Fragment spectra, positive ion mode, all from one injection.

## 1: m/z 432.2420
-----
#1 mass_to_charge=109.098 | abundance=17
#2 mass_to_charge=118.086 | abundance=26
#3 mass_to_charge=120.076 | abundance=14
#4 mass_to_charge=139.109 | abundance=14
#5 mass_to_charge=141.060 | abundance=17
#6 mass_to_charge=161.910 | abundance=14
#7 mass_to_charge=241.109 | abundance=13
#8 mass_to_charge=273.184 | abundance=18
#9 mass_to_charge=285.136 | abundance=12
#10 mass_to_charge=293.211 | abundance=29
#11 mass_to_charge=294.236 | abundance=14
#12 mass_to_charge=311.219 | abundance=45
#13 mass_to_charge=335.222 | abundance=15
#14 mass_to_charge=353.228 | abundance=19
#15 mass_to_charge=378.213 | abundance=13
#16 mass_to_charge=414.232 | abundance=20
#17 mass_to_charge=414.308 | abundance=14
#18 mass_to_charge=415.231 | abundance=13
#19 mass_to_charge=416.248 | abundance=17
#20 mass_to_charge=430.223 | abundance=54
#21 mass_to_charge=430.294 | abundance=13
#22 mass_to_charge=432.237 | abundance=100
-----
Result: Precursor loses H2O to 414.232. By mass alone: 118.086 C5H12NO2+. RT 274 s.

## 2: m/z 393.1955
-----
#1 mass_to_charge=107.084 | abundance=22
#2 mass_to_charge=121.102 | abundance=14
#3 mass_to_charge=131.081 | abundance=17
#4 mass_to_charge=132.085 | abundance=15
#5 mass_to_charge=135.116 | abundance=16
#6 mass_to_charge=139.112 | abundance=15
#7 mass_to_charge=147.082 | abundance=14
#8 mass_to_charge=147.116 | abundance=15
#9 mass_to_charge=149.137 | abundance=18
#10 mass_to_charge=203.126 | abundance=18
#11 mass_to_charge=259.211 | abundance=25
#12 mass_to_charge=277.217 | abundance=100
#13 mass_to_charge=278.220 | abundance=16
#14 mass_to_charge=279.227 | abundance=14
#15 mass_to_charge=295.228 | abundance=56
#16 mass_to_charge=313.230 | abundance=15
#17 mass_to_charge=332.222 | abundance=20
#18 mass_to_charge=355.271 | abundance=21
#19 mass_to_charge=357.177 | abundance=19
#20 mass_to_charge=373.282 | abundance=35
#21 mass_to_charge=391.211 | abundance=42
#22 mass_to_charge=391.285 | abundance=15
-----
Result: By mass alone: 135.116 C10H15+, 121.102 C9H13+. RT 275 s.

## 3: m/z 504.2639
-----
#1 mass_to_charge=86.095 | abundance=6
#2 mass_to_charge=145.102 | abundance=5 | label=C11H13+
#3 mass_to_charge=159.117 | abundance=4 | label=C12H15+
#4 mass_to_charge=169.097 | abundance=3
#5 mass_to_charge=185.135 | abundance=4 | label=C11H21S+
#6 mass_to_charge=199.148 | abundance=4 | label=C15H19+
#7 mass_to_charge=243.174 | abundance=4
#8 mass_to_charge=271.177 | abundance=4
#9 mass_to_charge=277.196 | abundance=4
#10 mass_to_charge=335.239 | abundance=15 | label=C21H35OS+ loss of C3H7NO7
#11 mass_to_charge=353.247 | abundance=47
#12 mass_to_charge=354.253 | abundance=13
#13 mass_to_charge=355.262 | abundance=5
#14 mass_to_charge=371.259 | abundance=100 | label=C21H39O3S+ loss of C3H3NO5
#15 mass_to_charge=372.263 | abundance=19
#16 mass_to_charge=389.272 | abundance=11 | label=C21H41O4S+ loss of C3HNO4
#17 mass_to_charge=406.295 | abundance=21 | label=C24H40NO4+ loss of H2O4S
#18 mass_to_charge=407.312 | abundance=4
#19 mass_to_charge=411.252 | abundance=15
#20 mass_to_charge=424.308 | abundance=74 | label=C24H42NO5+ loss of SO3
#21 mass_to_charge=425.312 | abundance=18
#22 mass_to_charge=504.261 | abundance=18
-----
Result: Ion formula probably C24H42NO8S+. A better scan would help confirm this. Estimated probability 0.81. RT 276 s.

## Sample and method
Species: Mus musculus
MS platform: maXis
Preparation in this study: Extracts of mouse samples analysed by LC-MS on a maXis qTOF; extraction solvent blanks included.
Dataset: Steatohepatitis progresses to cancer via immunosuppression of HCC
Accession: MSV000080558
